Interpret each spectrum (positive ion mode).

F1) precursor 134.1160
41.038 5 C3H5+ loss of C3H11NO2
43.016 39 C2H3O+ loss of C4H13NO
44.050 7 C2H6N+ loss of C4H10O2
45.033 4
46.066 2
57.070 3
58.063 8
61.027 100 C2H5O2+ loss of C4H11N
66.031 3
66.038 3
72.080 12 C4H10N+ loss of C2H6O2
75.024 3
80.049 4
90.090 9 C4H12NO+ loss of C2H4O
93.045 5
107.055 5
118.037 3
134.117 10 precursor
Call: Tentative composition C6H16NO2+. This spectrum alone may not be enough to confirm it. RT 269 s.
Chance of each structure for C6H16NO2 [M]+: bis(2-hydroxyethyl)-dimethylazanium, C[N+](C)(CCO)CCO (0.21) | none of these (0.79)

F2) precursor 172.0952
45.044 10
53.039 8 C4H5+
55.052 17 C4H7+
61.030 7 C2H5O2+
68.048 20 C4H6N+
72.078 6
81.069 100 C6H9+ loss of C2H5NO3
95.086 4
96.042 15
134.066 40
145.049 5
172.091 20
Call: C8H14NO3+; most likely C8H13NO3 as [M+H]+. No structure assigned. RT 269 s.

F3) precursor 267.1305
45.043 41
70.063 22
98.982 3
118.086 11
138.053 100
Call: Low-mass fragments fit 118.086 C5H12NO2+, 70.063 C4H8N+. Ranked ion formulas (unconfirmed): C13H19N2O4+ 0.18. RT 270 s.

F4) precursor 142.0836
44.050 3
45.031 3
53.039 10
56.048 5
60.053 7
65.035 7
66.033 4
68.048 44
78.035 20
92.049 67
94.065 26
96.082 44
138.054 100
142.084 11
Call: Low-mass fragments fit 56.048 C3H6N+. RT 270 s.

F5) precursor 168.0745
56.048 8 C3H6N+
68.049 6 C4H6N+
82.044 6
83.056 3
94.061 18
95.058 10
107.059 100 C6H7N2+ loss of CH3NO2
109.077 21
122.071 84 C6H8N3+ loss of CH2O2
123.053 19 C6H7N2O+ loss of CH3NO
125.112 28
150.056 12
Call: Tentative composition C7H10N3O2+. RT 270 s.

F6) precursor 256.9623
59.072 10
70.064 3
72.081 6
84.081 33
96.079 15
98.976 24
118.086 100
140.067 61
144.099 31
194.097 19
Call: No annotation. RT 270 s.

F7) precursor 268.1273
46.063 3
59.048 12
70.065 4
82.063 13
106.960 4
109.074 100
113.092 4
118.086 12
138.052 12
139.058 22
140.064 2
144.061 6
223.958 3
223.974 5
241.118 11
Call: Losses from the precursor: HCN to 241.118. Ranked ion formulas (unconfirmed): C12H18N3O4+ 0.53. Top candidate: [M+H]+ of C12H17N3O4. Assuming C12H18N3O4+: main product ions: 241.118 C11H17N2O4+, 138.052 C7H8NO2+, 118.086 C5H12NO2+, 109.074 C6H9N2+, 70.065 C4H8N+, 59.048 C3H7O+. RT 270 s.

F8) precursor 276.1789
46.063 4
55.054 9 C4H7+
72.082 15 C4H10N+
73.062 22
84.082 27 C5H10N+
85.027 100 C4H5O2+
118.087 28 C5H12NO2+
126.092 75 C7H12NO+
139.057 14 C4H11O5+
145.046 21
159.115 29 C12H15+
Call: Tentatively the lipid CAR 6:0;O (C13H25NO5, [M+H]+). RT 270 s.

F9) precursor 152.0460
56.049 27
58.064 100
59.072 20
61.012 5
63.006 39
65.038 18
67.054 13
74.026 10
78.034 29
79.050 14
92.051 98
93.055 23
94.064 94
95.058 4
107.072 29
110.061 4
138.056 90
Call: Low-mass fragments fit 58.064 C3H8N+, 56.049 C3H6N+. RT 271 s.

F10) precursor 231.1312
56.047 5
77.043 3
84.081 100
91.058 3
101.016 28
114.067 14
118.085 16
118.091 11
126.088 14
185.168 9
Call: Low-mass fragments fit 118.085 C5H12NO2+. Ranked ion formulas (unconfirmed): C10H19N2O4+ 0.09. RT 271 s.

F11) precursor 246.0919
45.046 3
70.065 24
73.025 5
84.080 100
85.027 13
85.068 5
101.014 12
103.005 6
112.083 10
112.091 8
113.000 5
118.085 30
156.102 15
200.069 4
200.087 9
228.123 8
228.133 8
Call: Low-mass fragments fit 118.085 C5H12NO2+, 84.080 C5H10N+, 70.065 C4H8N+. RT 271 s.

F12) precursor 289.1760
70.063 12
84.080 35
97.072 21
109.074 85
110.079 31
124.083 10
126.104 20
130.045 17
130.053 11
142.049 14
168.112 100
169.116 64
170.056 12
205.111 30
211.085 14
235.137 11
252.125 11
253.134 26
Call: Low-mass fragments fit 84.080 C5H10N+, 70.063 C4H8N+. RT 272 s.

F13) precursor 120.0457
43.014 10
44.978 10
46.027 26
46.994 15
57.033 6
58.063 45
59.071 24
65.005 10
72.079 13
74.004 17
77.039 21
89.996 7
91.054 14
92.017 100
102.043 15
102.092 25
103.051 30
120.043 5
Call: Losses from the precursor: HNCO to 77.039, C2H6O to 74.004. Low-mass fragments fit 72.079 C4H10N+, 58.063 C3H8N+, 57.033 C3H5O+. RT 273 s.

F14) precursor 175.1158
60.056 8
69.031 4
70.065 100 C4H8N+
72.079 33 C4H10N+
81.041 4
84.079 9 C5H10N+ loss of CH5N3O2
98.060 15 C5H8NO+ loss of CH7N3O
102.038 10
112.040 10
131.089 17
132.043 6
Call: [M+H]+ of C6H14N4O2; best candidate, uncertain: Arginine, NC(N)=NCCCC(N)C(=O)O. RT 273 s.
Chance of each structure for C6H14N4O2 [M+H]+: Arginine, NC(N)=NCCCC(N)C(=O)O (0.56) | none of these (0.44)

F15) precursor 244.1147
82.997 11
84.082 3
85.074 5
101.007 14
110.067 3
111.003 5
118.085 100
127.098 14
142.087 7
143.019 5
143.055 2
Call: Low-mass fragments fit 118.085 C5H12NO2+. Ranked ion formulas (unconfirmed): C11H18NO5+ 0.31. RT 273 s.

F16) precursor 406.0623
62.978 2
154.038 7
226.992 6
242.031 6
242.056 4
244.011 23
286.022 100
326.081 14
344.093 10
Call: Losses from the precursor: C6H10O5 to 244.011. Ranked ion formulas (unconfirmed): C15H15F3N3O5S+ 0.08. RT 273 s.

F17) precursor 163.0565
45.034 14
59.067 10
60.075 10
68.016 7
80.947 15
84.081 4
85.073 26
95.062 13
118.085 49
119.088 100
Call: No annotation. RT 274 s.

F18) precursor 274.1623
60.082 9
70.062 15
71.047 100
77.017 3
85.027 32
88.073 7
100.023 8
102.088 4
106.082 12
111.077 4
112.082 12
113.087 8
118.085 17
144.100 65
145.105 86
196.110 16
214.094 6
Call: Low-mass fragments fit 118.085 C5H12NO2+, 60.082 C3H10N+. RT 274 s.

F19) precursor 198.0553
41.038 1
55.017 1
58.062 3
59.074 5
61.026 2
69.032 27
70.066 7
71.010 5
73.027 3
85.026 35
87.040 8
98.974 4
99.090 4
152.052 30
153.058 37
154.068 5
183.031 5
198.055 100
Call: Losses from the precursor: CH2O2 to 152.052. Low-mass fragments fit 73.027 C3H5O2+, 70.066 C4H8N+. RT 275 s.

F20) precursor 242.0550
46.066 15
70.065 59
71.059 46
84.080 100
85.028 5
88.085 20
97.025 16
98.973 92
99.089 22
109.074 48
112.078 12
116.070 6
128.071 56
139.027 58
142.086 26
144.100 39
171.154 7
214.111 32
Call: Low-mass fragments fit 116.070 C5H10NO2+, 88.085 C3H10N3+, 85.028 C4H5O2+, 84.080 C5H10N+, 71.059 C3H7N2+, 70.065 C4H8N+, 46.066 C2H8N+. RT 275 s.

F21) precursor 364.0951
85.027 10 C4H5O2+
97.028 6 C5H5O2+
154.039 23
156.039 100 C5H6N3O3+
168.037 5
170.053 11 C6H8N3O3+
180.037 5
196.052 16 C11H6N3O+
198.048 73
200.047 13
202.044 63 C6H8N3O5+
214.043 6 C7H8N3O5+
242.056 5
244.052 18
282.067 14
300.080 30 C11H14N3O7+ loss of CH2O2 + H2O
326.083 8 C9H16N3O10+ loss of C3H2
328.076 24 C12H14N3O8+ loss of 2 H2O
Call: Tentative composition C12H18N3O10+. RT 276 s.

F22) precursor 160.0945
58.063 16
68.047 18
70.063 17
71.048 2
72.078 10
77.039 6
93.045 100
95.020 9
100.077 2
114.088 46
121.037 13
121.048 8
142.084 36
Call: The ion is C7H14NO3+. This scan alone may not settle the call. RT 276 s.

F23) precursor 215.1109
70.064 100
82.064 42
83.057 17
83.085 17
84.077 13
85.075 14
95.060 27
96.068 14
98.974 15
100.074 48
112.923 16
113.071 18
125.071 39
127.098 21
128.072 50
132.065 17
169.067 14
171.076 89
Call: Low-mass fragments fit 85.075 C4H9N2+, 83.085 C6H11+, 70.064 C4H8N+. RT 277 s.

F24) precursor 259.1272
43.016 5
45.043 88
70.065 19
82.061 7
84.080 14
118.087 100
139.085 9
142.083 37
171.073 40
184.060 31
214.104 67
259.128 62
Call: Low-mass fragments fit 118.087 C5H12NO2+, 84.080 C5H10N+, 70.065 C4H8N+, 43.016 C2H3O+. Ranked ion formulas (unconfirmed): C11H19N2O5+ 0.37. RT 278 s.

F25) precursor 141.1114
42.034 15 C2H4N+ loss of C4H9N3
54.035 6 C3H4N+ loss of C3H9N3
58.066 11 C3H8N+ loss of C3H5N3
67.056 4
69.045 7 C3H5N2+ loss of C3H8N2
81.045 100 C4H5N2+ loss of C2H8N2
82.064 11 C5H8N+ loss of CH5N3
85.075 11 C4H9N2+ loss of C2H4N2
95.058 42 C5H7N2+ loss of CH6N2
97.079 5
112.088 6 C5H10N3+ loss of CH3N
123.054 23
Call: C6H13N4+; most likely C6H12N4 as [M+H]+. No structure assigned. RT 278 s.

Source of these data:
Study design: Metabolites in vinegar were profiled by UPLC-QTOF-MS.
Preparation in this study: UPLC-QTOF-MS of vinegar, positive mode.
Sample metadata: method: positive mode UPLC-QTOF; run type: pooled QC
Data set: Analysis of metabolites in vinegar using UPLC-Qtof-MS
